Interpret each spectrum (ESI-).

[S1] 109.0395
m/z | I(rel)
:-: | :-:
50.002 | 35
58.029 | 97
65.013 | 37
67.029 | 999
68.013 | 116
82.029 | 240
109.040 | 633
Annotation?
Neutral losses: HCN to 82.029, C2H2O to 67.029. Observed at 2.1 min. CE 35.

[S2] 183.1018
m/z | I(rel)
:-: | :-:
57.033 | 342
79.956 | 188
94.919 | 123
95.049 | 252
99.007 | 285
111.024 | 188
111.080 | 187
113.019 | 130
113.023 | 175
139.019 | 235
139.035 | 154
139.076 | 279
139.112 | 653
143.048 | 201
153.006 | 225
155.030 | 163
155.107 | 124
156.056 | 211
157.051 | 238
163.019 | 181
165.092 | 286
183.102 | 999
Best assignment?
Ion formula C10H15O3-; adduct and structure open. A better scan would help confirm this. The spectrum may be mixed. Observed at 2.1 min. CE 35.

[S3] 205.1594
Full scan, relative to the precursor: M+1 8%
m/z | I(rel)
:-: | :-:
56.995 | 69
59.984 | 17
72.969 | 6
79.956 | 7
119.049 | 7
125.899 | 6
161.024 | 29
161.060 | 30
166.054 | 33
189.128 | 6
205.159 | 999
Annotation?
Best ion formula, uncertain: C14H21O-. May be an in-source fragment. Observed at 2.1 min. CE 35.

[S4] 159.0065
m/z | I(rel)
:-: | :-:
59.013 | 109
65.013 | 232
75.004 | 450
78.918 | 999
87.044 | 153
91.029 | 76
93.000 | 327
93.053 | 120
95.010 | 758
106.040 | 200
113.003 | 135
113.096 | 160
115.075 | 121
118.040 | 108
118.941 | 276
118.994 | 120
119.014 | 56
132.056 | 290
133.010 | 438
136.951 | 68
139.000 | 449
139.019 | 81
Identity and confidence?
Ion formula C7H4NaO3-; adduct and structure open. Another ion of the same compound would help confirm this. Much of the strong signal is not assigned to this ion. The spectrum may be mixed. Observed at 2.2 min. CE 35.

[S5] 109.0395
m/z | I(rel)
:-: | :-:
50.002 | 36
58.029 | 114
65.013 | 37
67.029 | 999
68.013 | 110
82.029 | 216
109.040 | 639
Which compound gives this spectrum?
Neutral losses: HCN to 82.029, C2H2O to 67.029. Observed at 2.3 min. CE 35.

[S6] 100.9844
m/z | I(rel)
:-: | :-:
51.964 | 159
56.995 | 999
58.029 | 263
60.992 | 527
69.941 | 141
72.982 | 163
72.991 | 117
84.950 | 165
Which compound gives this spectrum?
Neutral losses: CO to 72.991, CO2 to 56.995. Observed at 2.3 min. CE 35.

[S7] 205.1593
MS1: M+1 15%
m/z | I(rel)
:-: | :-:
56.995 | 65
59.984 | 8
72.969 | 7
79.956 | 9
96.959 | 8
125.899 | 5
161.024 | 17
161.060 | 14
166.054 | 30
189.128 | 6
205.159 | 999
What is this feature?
Best ion formula, uncertain: C14H21O-. May be an in-source fragment. Observed at 2.3 min. CE 35.

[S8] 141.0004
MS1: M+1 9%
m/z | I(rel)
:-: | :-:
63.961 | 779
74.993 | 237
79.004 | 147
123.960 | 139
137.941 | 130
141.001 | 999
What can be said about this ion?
Reads as inorganic or metal-containing ion. Observed at 2.4 min. CE 35.

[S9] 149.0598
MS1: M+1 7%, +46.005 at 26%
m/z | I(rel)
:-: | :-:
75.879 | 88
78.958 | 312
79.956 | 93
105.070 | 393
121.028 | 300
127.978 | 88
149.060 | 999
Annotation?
Neutral losses: C2H4 to 121.028, CO2 to 105.070. Observed at 2.4 min. CE 35.

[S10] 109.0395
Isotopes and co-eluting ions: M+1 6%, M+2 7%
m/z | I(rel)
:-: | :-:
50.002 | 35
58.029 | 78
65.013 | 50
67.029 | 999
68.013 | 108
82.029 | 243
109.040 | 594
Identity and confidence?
Neutral losses: HCN to 82.029, C2H2O to 67.029. Observed at 2.5 min. CE 35.

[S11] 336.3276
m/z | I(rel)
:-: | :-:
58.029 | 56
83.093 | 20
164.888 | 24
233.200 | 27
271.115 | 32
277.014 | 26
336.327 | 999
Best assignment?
Best ion formula, uncertain: C22H42NO-. A better scan would help confirm this. Observed at 2.5 min. CE 35.

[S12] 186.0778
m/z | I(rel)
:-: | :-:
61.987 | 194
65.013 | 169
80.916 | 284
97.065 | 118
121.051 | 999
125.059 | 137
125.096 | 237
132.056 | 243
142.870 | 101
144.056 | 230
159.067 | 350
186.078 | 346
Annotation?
Ion formula C9H8N5-; adduct and structure open. A better scan would help confirm this. Observed at 2.5 min. CE 35.

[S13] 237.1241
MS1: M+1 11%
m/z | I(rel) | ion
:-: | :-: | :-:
96.044 | 10 | 
150.128 | 11 | C10H16N-
158.146 | 9 | 
175.076 | 11 | C11H11O2-
193.134 | 78 | C11H17N2O-
217.247 | 9 | 
226.895 | 11 | 
237.124 | 999 | C12H17N2O3- (precursor)
What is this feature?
Ion C12H17N2O3-, likely [M-H]- of C12H18N2O3; structure open. A better scan would help confirm this. Observed at 2.6 min. CE 35.
Ranked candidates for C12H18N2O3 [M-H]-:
Secobarbital, C=CCC1(C(C)CCC)C(O)=NC(=O)N=C1O (37%)
Flutimide, CC(C)C=C1N=C(CC(C)C)C(=O)N(O)C1=O (4%)
something else (59%)

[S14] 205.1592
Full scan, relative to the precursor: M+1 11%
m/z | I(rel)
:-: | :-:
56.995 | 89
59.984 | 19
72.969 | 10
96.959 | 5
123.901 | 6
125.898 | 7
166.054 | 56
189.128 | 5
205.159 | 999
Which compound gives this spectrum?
Best ion formula, uncertain: C14H21O-. May be an in-source fragment. Observed at 2.7 min. CE 35.

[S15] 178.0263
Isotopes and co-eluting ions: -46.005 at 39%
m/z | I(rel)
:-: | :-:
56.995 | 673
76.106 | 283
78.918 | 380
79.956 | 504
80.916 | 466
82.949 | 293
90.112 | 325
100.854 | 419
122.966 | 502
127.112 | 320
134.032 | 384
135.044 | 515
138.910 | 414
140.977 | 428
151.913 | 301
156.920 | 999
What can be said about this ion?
Reads as inorganic or metal-containing ion. Observed at 2.7 min. CE 35.

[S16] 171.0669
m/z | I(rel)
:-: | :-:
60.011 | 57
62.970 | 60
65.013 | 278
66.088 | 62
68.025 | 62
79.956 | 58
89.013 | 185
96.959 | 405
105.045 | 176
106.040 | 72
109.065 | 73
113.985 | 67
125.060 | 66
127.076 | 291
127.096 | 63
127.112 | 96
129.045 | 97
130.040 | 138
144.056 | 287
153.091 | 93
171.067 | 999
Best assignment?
Ion formula C9H7N4-; adduct and structure open. May be an in-source fragment. The spectrum may be mixed. Observed at 2.7 min. CE 35.

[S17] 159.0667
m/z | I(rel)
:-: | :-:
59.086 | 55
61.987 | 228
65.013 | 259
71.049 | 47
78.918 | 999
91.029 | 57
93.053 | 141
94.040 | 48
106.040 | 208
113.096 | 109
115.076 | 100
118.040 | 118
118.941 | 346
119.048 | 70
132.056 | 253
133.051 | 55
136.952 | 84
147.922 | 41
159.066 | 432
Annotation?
Neutral losses: HCN to 132.056. Observed at 2.8 min. CE 35.

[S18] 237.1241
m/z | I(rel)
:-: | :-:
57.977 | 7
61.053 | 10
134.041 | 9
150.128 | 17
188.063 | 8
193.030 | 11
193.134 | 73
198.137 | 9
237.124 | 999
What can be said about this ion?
Best ion formula, uncertain: C12H17N2O3-. Observed at 2.8 min. CE 35.

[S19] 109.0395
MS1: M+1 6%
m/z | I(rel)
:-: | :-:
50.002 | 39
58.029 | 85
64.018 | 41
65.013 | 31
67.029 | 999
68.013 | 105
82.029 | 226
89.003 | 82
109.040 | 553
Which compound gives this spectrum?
Neutral losses: HCN to 82.029, C2H2O to 67.029. Observed at 2.8 min. CE 35.

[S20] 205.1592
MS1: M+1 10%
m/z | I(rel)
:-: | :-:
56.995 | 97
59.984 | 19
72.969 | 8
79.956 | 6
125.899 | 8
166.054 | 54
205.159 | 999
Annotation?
Best ion formula, uncertain: C14H21O-. May be an in-source fragment. Observed at 2.8 min. CE 35.

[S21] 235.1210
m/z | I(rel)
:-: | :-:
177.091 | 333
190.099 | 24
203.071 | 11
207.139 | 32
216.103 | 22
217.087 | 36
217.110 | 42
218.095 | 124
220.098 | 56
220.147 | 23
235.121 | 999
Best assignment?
Neutral losses: NH3 to 218.095, H2O to 217.110. Observed at 2.9 min. CE 35.

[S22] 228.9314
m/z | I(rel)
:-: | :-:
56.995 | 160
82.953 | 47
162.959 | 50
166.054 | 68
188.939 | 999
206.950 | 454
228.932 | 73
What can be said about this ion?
Reads as inorganic or metal-containing ion. Observed at 2.9 min. CE 35.

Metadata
MS platform: Q Exactive
Preparation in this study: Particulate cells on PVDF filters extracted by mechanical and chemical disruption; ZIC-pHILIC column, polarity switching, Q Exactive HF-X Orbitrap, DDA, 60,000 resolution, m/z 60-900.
Material: marine particulate matter on filter
Dose: 90 nM
Latitude and longitude as deposited: 48.15 N, 123.01 W
Method: HILIC negative mode DDA
Setting: Puget Sound seawater, 8 m depth, summer
Time: 24 hours
Treatment: 13C7,15N-labelled homarine
Dataset: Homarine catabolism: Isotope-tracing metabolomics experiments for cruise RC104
